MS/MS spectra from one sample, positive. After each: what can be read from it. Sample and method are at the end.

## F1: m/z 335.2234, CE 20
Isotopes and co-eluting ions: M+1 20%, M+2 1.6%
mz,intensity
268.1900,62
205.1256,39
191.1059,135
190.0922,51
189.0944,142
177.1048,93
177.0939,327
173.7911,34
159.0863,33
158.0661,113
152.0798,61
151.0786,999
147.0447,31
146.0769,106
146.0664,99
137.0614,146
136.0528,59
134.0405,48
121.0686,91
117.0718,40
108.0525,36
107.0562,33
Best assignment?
The ion is C20H31O4+. This scan alone may not settle the call. Much of the strong signal is not assigned to this ion. Eluted at 0.8 min.

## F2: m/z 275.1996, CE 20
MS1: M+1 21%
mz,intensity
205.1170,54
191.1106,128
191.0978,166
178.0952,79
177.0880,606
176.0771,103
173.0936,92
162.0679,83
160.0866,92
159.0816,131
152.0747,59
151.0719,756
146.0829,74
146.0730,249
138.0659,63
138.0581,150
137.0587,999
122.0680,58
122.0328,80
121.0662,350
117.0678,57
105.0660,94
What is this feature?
Ion C18H27O2+, likely [M+H]+ of C18H26O2; structure open. Much of the strong signal is not assigned to this ion. Eluted at 0.8 min.

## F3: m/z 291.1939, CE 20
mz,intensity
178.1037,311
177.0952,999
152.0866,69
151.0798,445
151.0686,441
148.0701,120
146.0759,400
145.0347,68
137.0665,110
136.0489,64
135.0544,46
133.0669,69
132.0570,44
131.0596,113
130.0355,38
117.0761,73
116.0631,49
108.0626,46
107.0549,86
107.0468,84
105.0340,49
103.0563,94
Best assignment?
The ion is C18H27O3+. This scan alone may not settle the call. Much of the strong signal is not assigned to this ion. Eluted at 0.8 min.

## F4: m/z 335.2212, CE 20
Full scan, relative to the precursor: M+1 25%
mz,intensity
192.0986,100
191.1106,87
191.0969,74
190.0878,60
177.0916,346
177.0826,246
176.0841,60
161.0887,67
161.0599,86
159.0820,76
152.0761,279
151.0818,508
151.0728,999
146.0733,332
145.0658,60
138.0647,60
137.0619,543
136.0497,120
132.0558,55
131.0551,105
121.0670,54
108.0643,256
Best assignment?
The ion is C20H31O4+. Much of the strong signal is not assigned to this ion. Eluted at 0.8 min.

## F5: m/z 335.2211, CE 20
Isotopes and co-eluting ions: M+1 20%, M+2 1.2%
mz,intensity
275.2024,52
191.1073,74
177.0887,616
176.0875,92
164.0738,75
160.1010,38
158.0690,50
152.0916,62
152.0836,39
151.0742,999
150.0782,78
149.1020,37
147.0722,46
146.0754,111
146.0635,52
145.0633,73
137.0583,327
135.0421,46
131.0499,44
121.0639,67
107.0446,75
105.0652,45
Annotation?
The ion is C20H31O4+. This scan alone may not settle the call. Eluted at 0.8 min.

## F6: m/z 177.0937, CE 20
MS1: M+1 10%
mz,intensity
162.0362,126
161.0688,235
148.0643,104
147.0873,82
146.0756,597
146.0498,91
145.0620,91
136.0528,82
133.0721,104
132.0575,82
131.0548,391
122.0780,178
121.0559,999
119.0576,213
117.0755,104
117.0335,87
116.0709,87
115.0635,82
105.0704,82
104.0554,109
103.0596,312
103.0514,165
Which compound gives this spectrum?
Not annotated. Eluted at 0.8 min.

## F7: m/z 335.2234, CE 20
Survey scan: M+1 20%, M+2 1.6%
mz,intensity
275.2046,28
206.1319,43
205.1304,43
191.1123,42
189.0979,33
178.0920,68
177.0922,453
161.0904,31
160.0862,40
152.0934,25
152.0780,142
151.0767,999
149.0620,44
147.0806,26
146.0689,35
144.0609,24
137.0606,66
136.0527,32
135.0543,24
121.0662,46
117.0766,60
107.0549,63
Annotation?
The ion is C20H31O4+. This scan alone may not settle the call. Eluted at 0.8 min.

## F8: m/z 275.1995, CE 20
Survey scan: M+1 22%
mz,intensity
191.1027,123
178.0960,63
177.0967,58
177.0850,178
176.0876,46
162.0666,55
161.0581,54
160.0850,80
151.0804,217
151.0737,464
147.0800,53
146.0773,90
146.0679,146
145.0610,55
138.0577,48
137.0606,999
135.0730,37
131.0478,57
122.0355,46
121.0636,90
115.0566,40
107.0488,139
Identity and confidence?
Tentative composition C18H27O2+. This scan alone may not settle the call. (p = 0.79). Eluted at 0.8 min.
Assigned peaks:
- 107.0488: C7H7O+ (C11H20O lost)
- 137.0606: C8H9O2+ (C10H18 lost)
- 147.0800: C10H11O+ (C8H16O lost)

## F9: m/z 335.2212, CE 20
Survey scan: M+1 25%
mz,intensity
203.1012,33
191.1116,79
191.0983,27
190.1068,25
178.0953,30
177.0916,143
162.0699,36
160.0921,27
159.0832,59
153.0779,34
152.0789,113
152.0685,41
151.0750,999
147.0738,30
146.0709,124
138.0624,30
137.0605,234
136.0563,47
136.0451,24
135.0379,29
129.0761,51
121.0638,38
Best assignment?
Ion C20H31O4+, likely [M+H]+ of C20H30O4; structure open. This scan alone may not settle the call. (p = 0.74). Eluted at 0.8 min.
Assigned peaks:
- 137.0605: C8H9O2+ (C12H22O2 lost)
- 151.0750: C9H11O2+ (C11H20O2 lost)
- 177.0916: C11H13O2+ (C9H18O2 lost)

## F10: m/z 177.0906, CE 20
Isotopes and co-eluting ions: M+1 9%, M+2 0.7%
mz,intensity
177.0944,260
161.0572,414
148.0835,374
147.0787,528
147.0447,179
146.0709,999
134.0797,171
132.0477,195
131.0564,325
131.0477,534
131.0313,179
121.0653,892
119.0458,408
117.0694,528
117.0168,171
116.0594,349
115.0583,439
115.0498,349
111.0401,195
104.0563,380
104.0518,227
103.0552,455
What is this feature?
The ion is C11H13O2+. May be an in-source fragment. Much of the strong signal is not assigned to this ion. Eluted at 0.8 min.

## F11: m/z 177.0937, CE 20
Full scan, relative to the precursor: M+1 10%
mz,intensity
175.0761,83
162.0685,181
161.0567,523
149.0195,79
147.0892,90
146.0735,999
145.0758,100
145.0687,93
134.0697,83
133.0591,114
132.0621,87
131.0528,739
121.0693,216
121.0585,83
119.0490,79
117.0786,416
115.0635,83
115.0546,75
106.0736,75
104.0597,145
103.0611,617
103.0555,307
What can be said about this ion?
Precursor loses C2H6O to 131.0528. Eluted at 0.8 min.

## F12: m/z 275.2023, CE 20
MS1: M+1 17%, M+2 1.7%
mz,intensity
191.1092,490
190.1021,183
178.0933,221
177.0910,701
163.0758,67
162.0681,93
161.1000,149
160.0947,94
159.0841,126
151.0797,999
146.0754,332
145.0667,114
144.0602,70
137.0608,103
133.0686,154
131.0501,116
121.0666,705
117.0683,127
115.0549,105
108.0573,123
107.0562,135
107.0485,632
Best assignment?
Small ions: 137.0608 C8H9O2+, 115.0549 C9H7+. Eluted at 0.8 min.

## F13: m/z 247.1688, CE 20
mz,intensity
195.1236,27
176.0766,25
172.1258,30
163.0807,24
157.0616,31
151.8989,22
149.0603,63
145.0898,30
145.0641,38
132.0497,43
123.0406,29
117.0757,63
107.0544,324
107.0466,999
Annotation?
Tentative composition C16H23O2+. This scan alone may not settle the call. Much of the strong signal is not assigned to this ion. Eluted at 0.8 min.

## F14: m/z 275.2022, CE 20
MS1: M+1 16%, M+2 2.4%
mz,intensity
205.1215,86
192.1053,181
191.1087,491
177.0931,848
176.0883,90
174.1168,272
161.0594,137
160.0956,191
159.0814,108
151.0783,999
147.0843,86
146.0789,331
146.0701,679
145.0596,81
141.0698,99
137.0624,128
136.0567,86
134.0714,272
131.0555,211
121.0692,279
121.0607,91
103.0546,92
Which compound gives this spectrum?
Small ions: 103.0546 C8H7+. Eluted at 0.8 min.

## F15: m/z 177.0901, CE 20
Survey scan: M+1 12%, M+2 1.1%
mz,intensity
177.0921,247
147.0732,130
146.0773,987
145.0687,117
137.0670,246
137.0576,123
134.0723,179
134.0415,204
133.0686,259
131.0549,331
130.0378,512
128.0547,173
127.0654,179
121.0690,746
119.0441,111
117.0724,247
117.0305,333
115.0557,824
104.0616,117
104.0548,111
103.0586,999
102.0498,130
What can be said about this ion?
Tentative composition C11H13O2+. Much of the strong signal is not assigned to this ion. Eluted at 0.8 min.

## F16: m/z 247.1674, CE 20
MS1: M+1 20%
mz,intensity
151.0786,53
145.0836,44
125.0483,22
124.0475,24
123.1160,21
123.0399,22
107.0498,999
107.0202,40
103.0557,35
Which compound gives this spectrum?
Tentative composition C16H23O2+. This scan alone may not settle the call. (p = 0.77). Eluted at 0.8 min.
Assigned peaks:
- 107.0498: C7H7O+ (C9H16O lost)

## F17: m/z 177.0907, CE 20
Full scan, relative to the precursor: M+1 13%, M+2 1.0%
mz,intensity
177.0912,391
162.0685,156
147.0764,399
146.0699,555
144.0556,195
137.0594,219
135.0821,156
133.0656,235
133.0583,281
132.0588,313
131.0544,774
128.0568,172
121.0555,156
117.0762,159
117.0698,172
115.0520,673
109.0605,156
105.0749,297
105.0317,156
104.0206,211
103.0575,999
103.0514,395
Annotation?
Tentative composition C11H13O2+. May be an in-source fragment. Much of the strong signal is not assigned to this ion. Eluted at 0.8 min.

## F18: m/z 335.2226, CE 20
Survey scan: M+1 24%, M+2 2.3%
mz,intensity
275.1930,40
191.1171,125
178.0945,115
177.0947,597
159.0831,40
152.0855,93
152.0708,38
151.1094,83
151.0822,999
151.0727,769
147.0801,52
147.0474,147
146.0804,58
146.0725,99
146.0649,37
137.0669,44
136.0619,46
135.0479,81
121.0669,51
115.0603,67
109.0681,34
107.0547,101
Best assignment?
The ion is C20H31O4+. This scan alone may not settle the call. Much of the strong signal is not assigned to this ion. Eluted at 0.8 min.

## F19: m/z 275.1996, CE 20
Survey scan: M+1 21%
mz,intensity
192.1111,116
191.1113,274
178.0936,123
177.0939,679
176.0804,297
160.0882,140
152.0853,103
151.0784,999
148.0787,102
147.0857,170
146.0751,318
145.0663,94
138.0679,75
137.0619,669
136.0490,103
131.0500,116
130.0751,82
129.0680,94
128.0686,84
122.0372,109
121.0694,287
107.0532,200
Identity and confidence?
Tentative composition C18H27O2+. Much of the strong signal is not assigned to this ion. Eluted at 0.8 min.

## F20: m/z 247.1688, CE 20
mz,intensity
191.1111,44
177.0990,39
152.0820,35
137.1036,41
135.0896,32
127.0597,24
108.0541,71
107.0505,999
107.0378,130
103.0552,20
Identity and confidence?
Tentative composition C16H23O2+. This scan alone may not settle the call. Eluted at 0.8 min.

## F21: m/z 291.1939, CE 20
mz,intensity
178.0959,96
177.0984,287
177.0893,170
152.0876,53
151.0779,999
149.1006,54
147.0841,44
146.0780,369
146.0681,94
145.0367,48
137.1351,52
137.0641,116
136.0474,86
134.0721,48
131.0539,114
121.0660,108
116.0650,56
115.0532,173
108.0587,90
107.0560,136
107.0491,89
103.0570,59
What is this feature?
Tentative composition C18H27O3+. Much of the strong signal is not assigned to this ion. Eluted at 0.8 min.

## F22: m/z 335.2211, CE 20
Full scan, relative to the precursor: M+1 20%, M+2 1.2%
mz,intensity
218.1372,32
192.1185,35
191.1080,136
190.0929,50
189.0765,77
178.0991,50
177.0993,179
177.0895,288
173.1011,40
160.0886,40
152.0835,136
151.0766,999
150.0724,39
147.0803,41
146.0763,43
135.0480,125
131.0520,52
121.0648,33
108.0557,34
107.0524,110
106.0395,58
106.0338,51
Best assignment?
The ion is C20H31O4+. This scan alone may not settle the call. Eluted at 0.8 min.

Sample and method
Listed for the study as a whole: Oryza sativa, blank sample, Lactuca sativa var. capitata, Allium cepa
Mass spectrometer: Waters Xevo G2 Q-Tof
Sample metadata: organism: Zingiber officinale; tissue: leaf, stem
Data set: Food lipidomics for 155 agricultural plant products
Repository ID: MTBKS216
